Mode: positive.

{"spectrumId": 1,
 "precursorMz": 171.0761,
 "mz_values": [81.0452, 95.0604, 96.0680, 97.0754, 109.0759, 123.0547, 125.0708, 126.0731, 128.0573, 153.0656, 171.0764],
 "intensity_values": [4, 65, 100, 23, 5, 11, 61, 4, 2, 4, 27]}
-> [M+H]+ of C7H10N2O3; best candidate, uncertain: 1-methyl-5-imidazolelactic acid, Cn1cncc1CC(O)C(=O)O. Estimated probability 0.63. tR 0.3 min.
Chance of each structure for C7H10N2O3 [M+H]+: 0.63 1-methyl-5-imidazolelactic acid, Cn1cncc1CC(O)C(=O)O | 0.07 2-hydroxy-3-(1-methylimidazol-4-yl)propanoic acid, Cn1cnc(CC(O)C(=O)O)c1 | 0.30 not listed
Annotated peaks: 81.0452 C4H5N2+ | 95.0604 C5H7N2+ | 97.0754 C5H9N2+ | 109.0759 C6H9N2+ | 123.0547 C6H7N2O+ | 125.0708 C6H9N2O+ | 153.0656 C7H9N2O2+ | 171.0764 precursor

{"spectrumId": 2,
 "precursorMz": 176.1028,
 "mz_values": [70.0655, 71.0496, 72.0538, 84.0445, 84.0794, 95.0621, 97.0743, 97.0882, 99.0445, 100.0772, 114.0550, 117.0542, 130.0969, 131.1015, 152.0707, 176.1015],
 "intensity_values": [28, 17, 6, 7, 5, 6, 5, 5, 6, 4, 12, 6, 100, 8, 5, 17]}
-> [M+H]+ of C6H13N3O3; best candidate, uncertain: 5-Guanidino-2-hydroxypentanoic acid, N=C(N)NCCCC(O)C(=O)O. Estimated probability 0.56. tR 0.3 min.
Chance of each structure for C6H13N3O3 [M+H]+: 0.56 5-Guanidino-2-hydroxypentanoic acid, N=C(N)NCCCC(O)C(=O)O | 0.44 not listed
Annotated peaks: 70.0655 C4H8N+ | 71.0496 C4H7O+ | 84.0445 C4H6NO+ | 99.0445 C5H7O2+ | 114.0550 C5H8NO2+ | 117.0542 C5H9O3+ | 130.0969 C5H12N3O+ | 176.1015 precursor

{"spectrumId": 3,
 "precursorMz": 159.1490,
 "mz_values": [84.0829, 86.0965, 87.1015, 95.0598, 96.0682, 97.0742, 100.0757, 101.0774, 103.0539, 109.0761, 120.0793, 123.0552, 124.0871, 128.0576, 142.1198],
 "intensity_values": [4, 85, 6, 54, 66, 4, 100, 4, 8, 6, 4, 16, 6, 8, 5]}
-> C8H19N2O+; most likely C8H18N2O as [M+H]+. No structure assigned. Estimated probability 0.74. tR 0.3 min.
Annotated peaks: 86.0965 C5H12N+ | 100.0757 C5H10NO+

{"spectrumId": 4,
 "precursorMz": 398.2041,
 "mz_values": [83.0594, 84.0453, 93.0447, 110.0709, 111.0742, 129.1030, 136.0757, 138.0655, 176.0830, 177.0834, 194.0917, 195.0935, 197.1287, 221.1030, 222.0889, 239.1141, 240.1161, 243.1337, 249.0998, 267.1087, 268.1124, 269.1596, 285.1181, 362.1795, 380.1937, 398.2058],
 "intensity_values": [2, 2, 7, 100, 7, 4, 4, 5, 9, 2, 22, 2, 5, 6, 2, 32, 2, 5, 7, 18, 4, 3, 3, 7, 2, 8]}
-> Tentatively CC(C)CC(NC(=O)C(CCC(=O)O)NC(=O)C(N)Cc1cnc[nH]1)C(=O)O or a related isomer (C17H27N5O6, [M+H]+). Estimated probability 0.52. tR 0.4 min.
Annotated peaks: 93.0447 C5H5N2+ | 110.0709 C5H8N3+ | 138.0655 C6H8N3O+ | 194.0917 C9H12N3O2+ | 197.1287 C10H17N2O2+ | 239.1141 C10H15N4O3+ | 243.1337 C11H19N2O4+ | 267.1087 C11H15N4O4+ | 362.1795 C17H24N5O4+ | 398.2058 precursor

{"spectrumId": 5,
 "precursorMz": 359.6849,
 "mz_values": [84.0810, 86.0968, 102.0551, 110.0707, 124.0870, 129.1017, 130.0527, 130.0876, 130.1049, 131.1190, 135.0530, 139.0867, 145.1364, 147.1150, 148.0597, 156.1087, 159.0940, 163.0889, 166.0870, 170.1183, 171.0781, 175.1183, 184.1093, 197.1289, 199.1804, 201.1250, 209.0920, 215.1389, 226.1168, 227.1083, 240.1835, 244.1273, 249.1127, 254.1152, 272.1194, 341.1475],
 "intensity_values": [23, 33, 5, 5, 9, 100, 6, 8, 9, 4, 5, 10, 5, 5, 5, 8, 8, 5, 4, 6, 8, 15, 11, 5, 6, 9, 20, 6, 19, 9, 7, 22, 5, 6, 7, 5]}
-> Small ions: 139.0867 C7H11N2O+, 110.0707 C5H8N3+, 86.0968 C5H12N+, 84.0810 C5H10N+. Formula: undetermined. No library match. tR 0.5 min.

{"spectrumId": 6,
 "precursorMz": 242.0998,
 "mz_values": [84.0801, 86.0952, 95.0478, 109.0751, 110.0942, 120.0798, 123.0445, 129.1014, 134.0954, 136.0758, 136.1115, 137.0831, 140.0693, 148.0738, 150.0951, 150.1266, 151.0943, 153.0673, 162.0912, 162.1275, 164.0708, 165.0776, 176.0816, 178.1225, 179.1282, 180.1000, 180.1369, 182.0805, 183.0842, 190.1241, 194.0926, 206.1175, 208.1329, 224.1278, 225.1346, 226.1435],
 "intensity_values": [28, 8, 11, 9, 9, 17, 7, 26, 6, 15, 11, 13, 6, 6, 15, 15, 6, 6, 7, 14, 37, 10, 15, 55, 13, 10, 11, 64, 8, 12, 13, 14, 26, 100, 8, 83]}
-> Ion formula C9H17NNaO5+; adduct and structure open. This ion alone may not settle the call. Much of the strong signal is not assigned to this ion. tR 0.6 min.

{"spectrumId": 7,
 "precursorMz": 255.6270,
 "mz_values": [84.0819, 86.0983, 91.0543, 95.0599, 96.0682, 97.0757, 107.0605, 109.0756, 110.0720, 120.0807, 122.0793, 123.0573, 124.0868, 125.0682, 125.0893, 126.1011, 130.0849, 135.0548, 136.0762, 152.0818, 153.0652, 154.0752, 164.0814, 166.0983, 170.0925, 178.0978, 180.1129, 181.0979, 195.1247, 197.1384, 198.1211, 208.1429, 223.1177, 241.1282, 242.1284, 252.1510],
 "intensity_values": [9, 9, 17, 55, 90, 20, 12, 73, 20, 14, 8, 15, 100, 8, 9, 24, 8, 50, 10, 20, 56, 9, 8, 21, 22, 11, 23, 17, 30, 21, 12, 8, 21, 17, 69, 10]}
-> Formula: undetermined. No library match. tR 0.6 min.

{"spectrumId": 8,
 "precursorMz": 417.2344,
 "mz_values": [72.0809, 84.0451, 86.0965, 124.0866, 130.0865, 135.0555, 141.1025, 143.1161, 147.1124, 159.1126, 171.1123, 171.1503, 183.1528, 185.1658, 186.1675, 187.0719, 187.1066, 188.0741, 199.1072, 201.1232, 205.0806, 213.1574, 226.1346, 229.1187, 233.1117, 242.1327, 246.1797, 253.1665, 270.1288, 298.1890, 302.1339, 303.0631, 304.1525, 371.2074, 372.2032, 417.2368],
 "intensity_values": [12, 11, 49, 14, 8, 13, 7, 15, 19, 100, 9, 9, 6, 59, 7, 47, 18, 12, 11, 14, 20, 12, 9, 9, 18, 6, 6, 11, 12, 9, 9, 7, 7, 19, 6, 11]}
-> C18H33N4O7+; most likely C18H32N4O7 as [M+H]+. No structure assigned. Estimated probability 0.89. tR 0.6 min.
Annotated peaks: 72.0809 C4H10N+ | 84.0451 C4H6NO+ | 86.0965 C5H12N+ | 124.0866 C6H10N3+ | 130.0865 C6H12NO2+ | 135.0555 C7H7N2O+ | 141.1025 C7H13N2O+ | 147.1124 C6H15N2O2+ | 159.1126 C7H15N2O2+ | 171.1123 C8H15N2O2+ | 187.0719 C7H11N2O4+ | 187.1066 C8H15N2O3+ | 199.1072 C9H15N2O3+ | 201.1232 C9H17N2O3+ | 205.0806 C7H13N2O5+ | 229.1187 C10H17N2O4+ | 233.1117 C9H17N2O5+ | 246.1797 C11H24N3O3+ | 253.1665 C12H21N4O2+ | 270.1288 C8H20N3O7+ | 302.1339 C12H20N3O6+ | 417.2368 precursor

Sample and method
Source given for the study: food metagenome
Mass spectrometer: maXis
Method: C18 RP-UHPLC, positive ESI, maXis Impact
Extract: ethanol-water (19:1)
Strain: Empire brand, raised without antibiotics
Material: ground meat
Project: Sytem wide MS class 2018 Food group 1 meat
MassIVE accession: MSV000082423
